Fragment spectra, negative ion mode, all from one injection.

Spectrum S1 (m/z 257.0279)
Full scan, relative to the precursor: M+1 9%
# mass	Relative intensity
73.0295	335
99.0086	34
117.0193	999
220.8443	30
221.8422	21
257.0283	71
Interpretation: Likely inorganic or metal-containing ion. A better scan would help confirm this. RT 233 s. Collision energy 57.

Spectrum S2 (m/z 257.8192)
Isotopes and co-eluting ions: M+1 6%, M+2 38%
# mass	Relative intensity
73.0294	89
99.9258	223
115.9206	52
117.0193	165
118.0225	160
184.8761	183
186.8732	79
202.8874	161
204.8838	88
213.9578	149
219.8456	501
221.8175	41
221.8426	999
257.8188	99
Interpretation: Likely inorganic or metal-containing ion. RT 234 s. Collision energy 57.

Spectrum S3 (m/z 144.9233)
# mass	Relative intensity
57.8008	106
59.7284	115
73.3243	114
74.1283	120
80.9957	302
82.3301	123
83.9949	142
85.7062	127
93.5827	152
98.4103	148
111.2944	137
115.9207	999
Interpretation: Likely iron adduct ion: FeC2HO4-. A better scan would help confirm this. The spectrum may be mixed. RT 233 s. Collision energy 57.

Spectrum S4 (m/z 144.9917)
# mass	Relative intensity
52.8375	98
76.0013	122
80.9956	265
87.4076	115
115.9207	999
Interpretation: Tentative composition C3HF4O2-. A better scan would help confirm this. Some main peaks are unassigned, so the spectrum may be mixed. The spectrum may be mixed. RT 239 s. Collision energy 57.

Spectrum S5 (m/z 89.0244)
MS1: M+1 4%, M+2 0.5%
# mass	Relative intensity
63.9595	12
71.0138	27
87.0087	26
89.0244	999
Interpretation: Mass differences fit H2O to 71.0138. Ion C3H5O3-, likely [M-H]- of C3H6O3; structure open. RT 238 s. Collision energy 57.

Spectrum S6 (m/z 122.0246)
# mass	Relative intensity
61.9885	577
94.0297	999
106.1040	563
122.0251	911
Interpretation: Mass differences fit CO to 94.0297. The ion is C6H4NO2-. A better scan would help confirm this. RT 233 s. Collision energy 57.

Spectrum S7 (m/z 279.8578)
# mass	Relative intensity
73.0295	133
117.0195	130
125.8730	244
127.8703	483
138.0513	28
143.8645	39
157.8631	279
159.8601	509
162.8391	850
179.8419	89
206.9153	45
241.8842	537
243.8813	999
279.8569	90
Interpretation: Likely inorganic or metal-containing ion. RT 237 s. Collision energy 57.

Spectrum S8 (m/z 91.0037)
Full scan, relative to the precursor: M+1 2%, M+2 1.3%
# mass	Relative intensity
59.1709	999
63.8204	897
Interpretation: Tentative composition C2H3O4-. A better scan would help confirm this. Some main peaks are unassigned, so the spectrum may be mixed. RT 235 s. Collision energy 57.

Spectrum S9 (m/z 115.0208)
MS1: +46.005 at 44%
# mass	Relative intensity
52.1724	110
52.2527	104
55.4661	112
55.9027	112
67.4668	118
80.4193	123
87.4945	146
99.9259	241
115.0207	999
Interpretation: Likely inorganic or metal-containing ion. A better scan would help confirm this. RT 236 s. Collision energy 57.

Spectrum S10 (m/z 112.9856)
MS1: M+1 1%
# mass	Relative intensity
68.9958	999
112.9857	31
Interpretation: Mass differences fit CO2 to 68.9958. Tentative composition C2H2NaO4-. This ion alone may not settle the call. RT 233 s. Collision energy 57.

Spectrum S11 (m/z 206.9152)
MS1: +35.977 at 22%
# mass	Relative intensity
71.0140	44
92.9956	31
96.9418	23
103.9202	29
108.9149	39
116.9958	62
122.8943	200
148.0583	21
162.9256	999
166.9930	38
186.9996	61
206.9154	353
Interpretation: Likely inorganic or metal-containing ion. RT 234 s. Collision energy 57.

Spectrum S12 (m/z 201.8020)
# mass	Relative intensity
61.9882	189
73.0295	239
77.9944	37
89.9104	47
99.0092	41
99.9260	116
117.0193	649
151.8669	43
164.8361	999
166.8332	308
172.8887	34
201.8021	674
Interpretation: Likely inorganic or metal-containing ion. A better scan would help confirm this. RT 236 s. Collision energy 57.

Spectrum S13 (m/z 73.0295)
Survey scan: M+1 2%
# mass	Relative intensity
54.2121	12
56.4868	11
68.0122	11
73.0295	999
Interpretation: The ion is C3H5O2-. May be an in-source fragment. RT 236 s. Collision energy 57.

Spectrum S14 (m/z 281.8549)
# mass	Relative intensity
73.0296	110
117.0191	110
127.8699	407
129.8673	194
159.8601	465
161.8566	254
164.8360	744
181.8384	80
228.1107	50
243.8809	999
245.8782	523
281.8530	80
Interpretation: Likely inorganic or metal-containing ion. RT 234 s. Collision energy 57.

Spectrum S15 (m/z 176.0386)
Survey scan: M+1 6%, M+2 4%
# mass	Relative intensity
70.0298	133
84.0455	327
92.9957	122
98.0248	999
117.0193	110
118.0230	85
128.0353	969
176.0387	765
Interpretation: Mass differences fit CH4S to 128.0353. [M-H]- of C6H11NO3S, probably N-formyl-l-methionine, CSCCC(NC=O)C(=O)O. Class: Carboxylic acids and derivatives. RT 236 s. Collision energy 57.
Structure candidates for C6H11NO3S [M-H]-, most likely first: N-formyl-l-methionine, CSCCC(NC=O)C(=O)O 73% | none of these 27%

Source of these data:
Species: Homo sapiens; Rickettsia parkeri
MS platform: Thermo Q Exactive HF hybrid Orbitrap
Study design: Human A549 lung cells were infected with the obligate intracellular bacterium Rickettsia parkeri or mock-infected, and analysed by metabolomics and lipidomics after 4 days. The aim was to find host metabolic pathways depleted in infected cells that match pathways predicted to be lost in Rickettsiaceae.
Material: A549 cells
Strain: A549
Time: 4 days
Treatment: Rickettsia parkeri infection
Run details: genotype: Rickettsia parkeri & human
Project: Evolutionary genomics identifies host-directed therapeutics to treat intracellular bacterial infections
